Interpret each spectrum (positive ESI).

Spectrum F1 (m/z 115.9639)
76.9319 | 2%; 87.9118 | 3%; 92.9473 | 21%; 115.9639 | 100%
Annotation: Reads as inorganic or metal-containing ion. This scan alone may not settle the call. (p = 0.78). Observed at 415 s.

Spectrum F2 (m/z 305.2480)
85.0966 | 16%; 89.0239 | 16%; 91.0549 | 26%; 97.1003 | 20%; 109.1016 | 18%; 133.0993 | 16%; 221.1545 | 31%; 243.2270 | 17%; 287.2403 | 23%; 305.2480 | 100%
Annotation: The ion is C20H33O2+. Observed at 408 s.

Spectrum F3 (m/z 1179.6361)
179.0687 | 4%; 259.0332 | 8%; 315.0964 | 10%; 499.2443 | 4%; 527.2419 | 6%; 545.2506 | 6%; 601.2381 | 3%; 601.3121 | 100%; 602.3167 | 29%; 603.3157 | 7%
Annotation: Best ion formula, uncertain: C56H102NaO20P2+. Another ion of the same compound would help confirm this. Some main peaks are unassigned, so the spectrum may be mixed. Observed at 423 s.

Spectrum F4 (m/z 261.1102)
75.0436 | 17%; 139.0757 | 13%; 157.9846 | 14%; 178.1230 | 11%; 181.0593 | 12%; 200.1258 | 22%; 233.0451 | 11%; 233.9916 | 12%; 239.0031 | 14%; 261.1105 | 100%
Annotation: Small ions: 75.0436 C3H7O2+. Formula: undetermined. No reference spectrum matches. Observed at 437 s.

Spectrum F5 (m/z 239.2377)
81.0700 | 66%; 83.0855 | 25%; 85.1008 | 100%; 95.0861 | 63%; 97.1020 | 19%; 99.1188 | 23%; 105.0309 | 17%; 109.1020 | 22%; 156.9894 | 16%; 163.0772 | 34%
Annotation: The ion is C16H31O+. This scan alone may not settle the call. (p = 0.95). Observed at 432 s.
Annotated peaks: m/z 81.0700 C6H9+ loss of C10H22O; m/z 83.0855 C6H11+ loss of C10H20O; m/z 85.1008 C6H13+ loss of C10H18O; m/z 95.0861 C7H11+ loss of C9H20O; m/z 97.1020 C7H13+ loss of C9H18O; m/z 109.1020 C8H13+ loss of C8H18O

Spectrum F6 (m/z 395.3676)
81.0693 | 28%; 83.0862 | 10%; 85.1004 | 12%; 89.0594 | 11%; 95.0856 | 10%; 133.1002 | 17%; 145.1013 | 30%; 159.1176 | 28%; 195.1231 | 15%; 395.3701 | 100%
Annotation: Candidate ion formulas, none certain: C29H47+ 0.67. Under C29H47+: assigned ions: 159.1176 C12H15+, 145.1013 C11H13+, 95.0856 C7H11+, 85.1004 C6H13+, 83.0862 C6H11+, 81.0693 C6H9+. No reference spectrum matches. Observed at 389 s.

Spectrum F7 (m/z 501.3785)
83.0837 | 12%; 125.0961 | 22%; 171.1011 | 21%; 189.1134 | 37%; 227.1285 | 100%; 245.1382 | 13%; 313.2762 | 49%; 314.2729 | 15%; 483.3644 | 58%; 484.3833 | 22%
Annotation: Best ion formula, uncertain: C28H53O7+. This scan alone may not settle the call. Observed at 445 s.

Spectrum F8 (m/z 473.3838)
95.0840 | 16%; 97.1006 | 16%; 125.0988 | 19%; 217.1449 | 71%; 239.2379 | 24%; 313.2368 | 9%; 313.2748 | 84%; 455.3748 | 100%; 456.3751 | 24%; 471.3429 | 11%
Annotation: Small ions: 97.1006 C7H13+. Formula: undetermined. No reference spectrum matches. Observed at 449 s.

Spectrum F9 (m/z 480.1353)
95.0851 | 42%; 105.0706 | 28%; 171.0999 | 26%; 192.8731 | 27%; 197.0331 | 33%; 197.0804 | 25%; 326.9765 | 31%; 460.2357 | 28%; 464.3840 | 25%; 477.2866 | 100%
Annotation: Small ions: 105.0706 C8H9+, 95.0851 C7H11+. Formula: undetermined. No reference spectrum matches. Observed at 442 s.

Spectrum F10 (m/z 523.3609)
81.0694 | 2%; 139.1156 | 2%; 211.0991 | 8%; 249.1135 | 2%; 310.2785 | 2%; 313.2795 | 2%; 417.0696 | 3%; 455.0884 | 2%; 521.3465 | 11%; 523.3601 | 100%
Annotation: Best ion formula, uncertain: C28H52NaO7+. Another ion of the same compound would help confirm this. Observed at 442 s.

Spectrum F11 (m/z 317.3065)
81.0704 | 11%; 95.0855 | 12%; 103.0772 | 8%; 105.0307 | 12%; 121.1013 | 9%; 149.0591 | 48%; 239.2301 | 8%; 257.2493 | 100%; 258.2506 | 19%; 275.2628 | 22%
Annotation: Best ion formula, uncertain: C19H41O3+. This scan alone may not settle the call. Observed at 433 s.

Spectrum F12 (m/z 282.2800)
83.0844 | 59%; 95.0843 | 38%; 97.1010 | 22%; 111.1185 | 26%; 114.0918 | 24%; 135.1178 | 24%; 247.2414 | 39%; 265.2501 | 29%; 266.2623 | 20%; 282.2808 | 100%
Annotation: The ion is C18H36NO+. Observed at 404 s.

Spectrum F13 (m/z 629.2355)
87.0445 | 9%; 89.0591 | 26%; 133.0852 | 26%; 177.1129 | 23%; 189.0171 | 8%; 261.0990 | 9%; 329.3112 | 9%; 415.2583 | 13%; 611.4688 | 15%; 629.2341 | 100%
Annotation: Small ions: 89.0591 C4H9O2+, 87.0445 C4H7O2+. Formula: undetermined. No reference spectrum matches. Observed at 391 s.

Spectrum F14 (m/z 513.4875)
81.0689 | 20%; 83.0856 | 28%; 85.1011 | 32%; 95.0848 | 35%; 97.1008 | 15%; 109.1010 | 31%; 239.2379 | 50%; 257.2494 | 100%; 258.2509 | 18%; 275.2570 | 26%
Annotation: The ion is C32H65O4+. (p = 1.00). Observed at 431 s.
Annotated peaks: m/z 81.0689 C6H9+; m/z 83.0856 C6H11+; m/z 85.1011 C6H13+; m/z 95.0848 C7H11+; m/z 97.1008 C7H13+; m/z 109.1010 C8H13+; m/z 239.2379 C16H31O+; m/z 275.2570 C16H35O3+

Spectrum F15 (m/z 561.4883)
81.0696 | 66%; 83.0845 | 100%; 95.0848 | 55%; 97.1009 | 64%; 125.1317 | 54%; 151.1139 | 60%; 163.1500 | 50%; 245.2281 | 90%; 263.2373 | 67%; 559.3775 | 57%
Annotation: The ion is C36H65O4+. Observed at 411 s.

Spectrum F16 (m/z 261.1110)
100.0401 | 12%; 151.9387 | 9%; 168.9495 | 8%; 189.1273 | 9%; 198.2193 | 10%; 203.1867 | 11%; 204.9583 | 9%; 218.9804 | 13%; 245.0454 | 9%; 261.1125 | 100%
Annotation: Small ions: 100.0401 C4H6NO2+. Formula: undetermined. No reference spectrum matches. Observed at 391 s.

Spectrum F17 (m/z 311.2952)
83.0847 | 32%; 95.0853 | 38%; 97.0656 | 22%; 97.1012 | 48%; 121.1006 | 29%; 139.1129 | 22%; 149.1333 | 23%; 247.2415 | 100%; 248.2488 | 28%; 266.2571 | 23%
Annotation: Ion C20H39O2+, likely [M+H]+ of C20H38O2; structure open. Likely class: Fatty Acyls. (p = 0.75). Observed at 435 s.
Annotated peaks: m/z 83.0847 C6H11+; m/z 95.0853 C7H11+; m/z 97.0656 C6H9O+; m/z 97.1012 C7H13+; m/z 121.1006 C9H13+ loss of C11H26O2; m/z 149.1333 C11H17+ loss of C9H22O2; m/z 247.2415 C18H31+ loss of C2H8O2

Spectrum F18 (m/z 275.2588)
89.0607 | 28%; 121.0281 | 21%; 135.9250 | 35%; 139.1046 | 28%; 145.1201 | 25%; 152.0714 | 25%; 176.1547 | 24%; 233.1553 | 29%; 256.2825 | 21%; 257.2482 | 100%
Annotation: Best ion formula, uncertain: C16H35O3+. May be an in-source fragment. Observed at 430 s.

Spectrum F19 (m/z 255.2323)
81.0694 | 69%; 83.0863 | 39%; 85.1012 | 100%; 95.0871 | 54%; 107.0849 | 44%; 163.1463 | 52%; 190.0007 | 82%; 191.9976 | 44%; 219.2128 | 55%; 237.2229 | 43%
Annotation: The ion is C16H31O2+. Some main peaks are unassigned, so the spectrum may be mixed. Observed at 396 s.

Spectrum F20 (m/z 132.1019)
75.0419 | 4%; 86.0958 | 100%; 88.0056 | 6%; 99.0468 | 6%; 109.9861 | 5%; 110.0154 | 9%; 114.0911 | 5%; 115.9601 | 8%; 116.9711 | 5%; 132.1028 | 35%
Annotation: Tentatively Leucine, CC(C)CC(N)C(=O)O or a related isomer (C6H13NO2, [M+H]+). (p = 0.50). Observed at 445 s.
Ranked candidates for C6H13NO2 [M+H]+: Leucine, CC(C)CC(N)C(=O)O, p=0.50; Isoleucine, CCC(C)C(N)C(=O)O, p=0.07; something else, p=0.43
Annotated peaks: m/z 86.0958 C5H12N+ loss of CH2O2; m/z 114.0911 C6H12NO+ loss of H2O; m/z 132.1028 precursor

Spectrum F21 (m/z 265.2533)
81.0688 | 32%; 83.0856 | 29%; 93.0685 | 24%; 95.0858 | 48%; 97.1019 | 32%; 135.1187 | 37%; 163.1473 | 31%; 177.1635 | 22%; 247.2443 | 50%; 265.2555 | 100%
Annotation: Small ions: 97.1019 C7H13+, 95.0858 C7H11+, 83.0856 C6H11+. Formula: undetermined. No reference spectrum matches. Observed at 439 s.

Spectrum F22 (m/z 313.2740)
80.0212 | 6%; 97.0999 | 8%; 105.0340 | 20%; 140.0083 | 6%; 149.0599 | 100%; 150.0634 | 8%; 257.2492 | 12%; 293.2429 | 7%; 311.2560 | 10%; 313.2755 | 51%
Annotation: Best ion formula, uncertain: C19H37O3+. Observed at 400 s.

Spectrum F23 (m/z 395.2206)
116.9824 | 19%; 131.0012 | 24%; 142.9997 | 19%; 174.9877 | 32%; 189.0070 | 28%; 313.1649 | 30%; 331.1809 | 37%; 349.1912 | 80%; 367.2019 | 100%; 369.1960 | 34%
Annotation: Formula: undetermined. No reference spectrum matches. Observed at 431 s.

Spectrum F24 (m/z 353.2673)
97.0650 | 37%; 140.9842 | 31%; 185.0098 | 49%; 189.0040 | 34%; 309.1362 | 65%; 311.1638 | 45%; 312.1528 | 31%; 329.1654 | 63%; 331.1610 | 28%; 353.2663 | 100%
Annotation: The ion is C19H38NaO4+. Another ion of the same compound would help confirm this. Some main peaks are unassigned, so the spectrum may be mixed. Observed at 397 s.

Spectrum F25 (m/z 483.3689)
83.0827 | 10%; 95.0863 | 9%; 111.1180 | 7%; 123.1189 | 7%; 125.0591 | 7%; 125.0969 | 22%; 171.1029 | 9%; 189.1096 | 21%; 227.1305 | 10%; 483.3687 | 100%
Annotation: Small ions: 125.0969 C8H13O+, 95.0863 C7H11+. Formula: undetermined. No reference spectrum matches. Observed at 446 s.

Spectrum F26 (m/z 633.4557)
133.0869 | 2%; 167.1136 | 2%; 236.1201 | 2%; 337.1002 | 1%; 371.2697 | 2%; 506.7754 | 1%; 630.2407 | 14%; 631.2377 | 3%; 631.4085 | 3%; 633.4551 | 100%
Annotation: Best ion formula, uncertain: C32H66NaO10+. Another ion of the same compound would help confirm this. Observed at 392 s.

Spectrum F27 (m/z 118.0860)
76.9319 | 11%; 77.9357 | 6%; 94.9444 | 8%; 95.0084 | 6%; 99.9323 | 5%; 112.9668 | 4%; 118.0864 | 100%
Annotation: Best ion formula, uncertain: C5H12NO2+. This scan alone may not settle the call. Observed at 413 s.

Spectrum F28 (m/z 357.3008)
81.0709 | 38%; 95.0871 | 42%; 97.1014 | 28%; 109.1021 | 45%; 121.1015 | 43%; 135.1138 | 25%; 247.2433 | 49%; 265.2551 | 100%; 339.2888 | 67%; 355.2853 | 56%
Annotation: The ion is C21H41O4+. Observed at 405 s.

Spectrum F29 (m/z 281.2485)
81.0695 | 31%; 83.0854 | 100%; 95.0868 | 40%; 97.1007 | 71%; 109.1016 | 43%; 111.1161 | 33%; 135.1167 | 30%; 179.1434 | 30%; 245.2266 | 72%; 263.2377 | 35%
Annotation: Ion C18H33O2+, likely [M+H]+ of C18H32O2; structure open. Likely class: Fatty Acyls. (p = 0.82). Observed at 410 s.
Annotated peaks: m/z 81.0695 C6H9+; m/z 83.0854 C6H11+ loss of C12H22O2; m/z 97.1007 C7H13+ loss of C11H20O2; m/z 109.1016 C8H13+ loss of C10H20O2; m/z 111.1161 C8H15+ loss of C10H18O2; m/z 135.1167 C10H15+ loss of C8H18O2; m/z 179.1434 C12H19O+ loss of C6H14O; m/z 245.2266 C18H29+ loss of 2 H2O; m/z 263.2377 C18H31O+ loss of H2O

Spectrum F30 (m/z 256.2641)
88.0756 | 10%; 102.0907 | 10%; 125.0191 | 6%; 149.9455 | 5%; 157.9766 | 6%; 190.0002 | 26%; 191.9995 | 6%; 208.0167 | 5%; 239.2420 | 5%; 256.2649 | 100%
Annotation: Best ion formula, uncertain: C16H34NO+. Observed at 393 s.

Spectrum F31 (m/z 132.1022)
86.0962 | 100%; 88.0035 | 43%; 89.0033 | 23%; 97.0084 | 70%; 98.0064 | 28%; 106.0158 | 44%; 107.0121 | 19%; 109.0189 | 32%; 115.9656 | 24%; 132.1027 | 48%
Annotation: Ion C6H14NO2+, likely [M+H]+ of C6H13NO2; structure open. Some main peaks are unassigned, so the spectrum may be mixed. Observed at 404 s.

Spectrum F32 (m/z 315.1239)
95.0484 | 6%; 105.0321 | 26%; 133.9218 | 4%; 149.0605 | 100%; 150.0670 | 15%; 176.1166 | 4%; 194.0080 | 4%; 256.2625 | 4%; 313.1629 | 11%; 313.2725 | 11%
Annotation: Ion C18H19O5+, likely [M+H]+ of C18H18O5; structure open. This scan alone may not settle the call. (p = 0.81). Observed at 444 s.
Ranked candidates for C18H18O5 [M+H]+: Diethylene glycol dibenzoate, O=C(OCCOCCOC(=O)c1ccccc1)c1ccccc1, p=0.39; something else, p=0.61
Annotated peaks: m/z 95.0484 C6H7O+; m/z 149.0605 C9H9O2+ loss of C9H10O3; m/z 150.0670 C9H10O2+•

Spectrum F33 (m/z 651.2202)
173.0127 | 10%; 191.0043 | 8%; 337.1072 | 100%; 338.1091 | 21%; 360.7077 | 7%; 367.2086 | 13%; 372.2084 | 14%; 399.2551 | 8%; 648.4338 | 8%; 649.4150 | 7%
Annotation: The ion is C36H36NaO10+. This scan alone may not settle the call. (p = 0.96). Observed at 434 s.
Annotated peaks: m/z 191.0043 C2H7O10+; m/z 337.1072 C20H17O5+; m/z 372.2084 C26H28O2+•

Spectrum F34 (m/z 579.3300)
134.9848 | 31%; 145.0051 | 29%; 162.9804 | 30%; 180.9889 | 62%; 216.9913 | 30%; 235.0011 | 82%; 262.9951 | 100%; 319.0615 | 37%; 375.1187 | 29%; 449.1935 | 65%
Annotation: Best ion formula, uncertain: C28H52O10P+. (p = 0.67). Observed at 421 s.
Annotated peaks: m/z 134.9848 C3H4O4P+; m/z 145.0051 C5H6O3P+; m/z 180.9889 C4H6O6P+; m/z 235.0011 C7H8O7P+; m/z 262.9951 C8H8O8P+; m/z 449.1935 C20H34O9P+ loss of C8H18O

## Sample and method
Sample origin: Homo sapiens
Acquired on: maXis
Cesarean delivery: No
Treatment: antibiotic use: <1 month
Extract: 90% ethanol
Material: stool
Clinical group: rotavirus vaccine responder
Title: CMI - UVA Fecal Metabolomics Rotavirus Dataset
Tags: CMI, GNPS, Fecal, Metabolomics
